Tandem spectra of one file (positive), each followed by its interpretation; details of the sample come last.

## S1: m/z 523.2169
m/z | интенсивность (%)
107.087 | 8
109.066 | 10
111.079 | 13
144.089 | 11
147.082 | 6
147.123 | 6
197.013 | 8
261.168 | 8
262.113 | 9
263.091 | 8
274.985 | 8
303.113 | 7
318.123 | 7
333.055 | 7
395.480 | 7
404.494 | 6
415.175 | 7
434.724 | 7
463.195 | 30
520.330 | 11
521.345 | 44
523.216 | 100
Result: Neutral losses: C2H4O2 to 463.195. Fragments with one fitting formula: 109.066 C7H9O+, 107.087 C8H11+. RT 3.8 min.

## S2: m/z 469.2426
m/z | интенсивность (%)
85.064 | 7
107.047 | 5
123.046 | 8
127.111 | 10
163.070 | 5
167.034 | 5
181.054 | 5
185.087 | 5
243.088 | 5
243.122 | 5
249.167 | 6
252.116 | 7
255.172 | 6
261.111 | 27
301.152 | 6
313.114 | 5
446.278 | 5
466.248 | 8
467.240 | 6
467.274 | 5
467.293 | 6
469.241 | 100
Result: Unknown. RT 3.8 min.

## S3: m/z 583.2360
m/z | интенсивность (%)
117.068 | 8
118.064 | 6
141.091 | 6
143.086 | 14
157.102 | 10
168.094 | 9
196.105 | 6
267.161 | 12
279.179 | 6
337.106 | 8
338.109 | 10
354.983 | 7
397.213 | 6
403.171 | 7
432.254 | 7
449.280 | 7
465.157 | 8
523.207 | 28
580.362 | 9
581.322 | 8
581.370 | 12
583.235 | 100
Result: Fragments with one fitting formula: 157.102 C12H13+, 143.086 C11H11+. RT 3.8 min.

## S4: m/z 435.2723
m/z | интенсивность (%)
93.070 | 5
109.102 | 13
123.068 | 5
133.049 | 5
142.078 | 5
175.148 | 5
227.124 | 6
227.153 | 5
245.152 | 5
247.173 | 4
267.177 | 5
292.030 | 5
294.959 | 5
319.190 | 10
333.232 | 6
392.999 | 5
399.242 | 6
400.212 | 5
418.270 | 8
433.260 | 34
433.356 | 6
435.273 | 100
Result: Fragments with one fitting formula: 109.102 C8H13+, 93.070 C7H9+. RT 3.9 min.

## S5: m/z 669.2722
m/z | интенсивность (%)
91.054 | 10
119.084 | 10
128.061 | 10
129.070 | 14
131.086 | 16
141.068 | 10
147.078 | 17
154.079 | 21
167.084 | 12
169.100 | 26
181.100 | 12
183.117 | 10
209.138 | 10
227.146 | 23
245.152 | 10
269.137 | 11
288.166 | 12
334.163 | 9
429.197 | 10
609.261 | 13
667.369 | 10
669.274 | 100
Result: Fragments with one fitting formula: 131.086 C10H11+, 129.070 C10H9+, 91.054 C7H7+. Commonly read as 91.054 (benzyl or tropylium), though other structures fit. RT 4.0 min.

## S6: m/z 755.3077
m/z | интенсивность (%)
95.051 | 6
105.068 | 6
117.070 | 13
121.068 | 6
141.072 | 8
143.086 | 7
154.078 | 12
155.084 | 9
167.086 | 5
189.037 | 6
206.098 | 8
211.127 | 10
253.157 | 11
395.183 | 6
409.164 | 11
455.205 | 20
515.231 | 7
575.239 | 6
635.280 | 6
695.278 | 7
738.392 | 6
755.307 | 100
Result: Fragments with one fitting formula: 143.086 C11H11+, 117.070 C9H9+. RT 4.2 min.

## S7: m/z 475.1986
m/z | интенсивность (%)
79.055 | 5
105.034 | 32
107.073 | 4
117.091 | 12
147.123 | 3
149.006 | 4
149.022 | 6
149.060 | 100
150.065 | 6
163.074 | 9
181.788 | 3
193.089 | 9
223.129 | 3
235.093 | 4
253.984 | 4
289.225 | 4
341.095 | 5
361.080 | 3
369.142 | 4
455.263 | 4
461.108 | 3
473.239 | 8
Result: Tentatively O=C(OCCOCCOCCOCCOCCOC(=O)c1ccccc1)C(=O)c1ccccc1 (C25H30O9, [M+H]+). This scan alone may not settle the call. Estimated probability 0.59. RT 4.4 min.
Structure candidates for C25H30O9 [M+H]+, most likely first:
O=C(OCCOCCOCCOCCOCCOC(=O)c1ccccc1)C(=O)c1ccccc1, p=59%
none of these, p=41%

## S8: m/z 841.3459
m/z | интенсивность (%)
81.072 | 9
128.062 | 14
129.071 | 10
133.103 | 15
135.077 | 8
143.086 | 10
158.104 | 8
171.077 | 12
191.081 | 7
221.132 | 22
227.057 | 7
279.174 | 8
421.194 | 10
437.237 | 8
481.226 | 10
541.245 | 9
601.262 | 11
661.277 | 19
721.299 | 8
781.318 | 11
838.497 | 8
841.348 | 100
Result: Fragments with one fitting formula: 143.086 C11H11+, 129.071 C10H9+. RT 4.4 min.

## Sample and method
Organism or sample type: Homo sapiens
MS platform: maXis
Study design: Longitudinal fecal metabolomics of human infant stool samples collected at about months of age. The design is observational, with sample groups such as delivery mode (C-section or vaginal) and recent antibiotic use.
Extract: 90% EtOH
Treatment: antibiotic use within <1 month
Material: stool
Clinical group: vaginal birth
Project: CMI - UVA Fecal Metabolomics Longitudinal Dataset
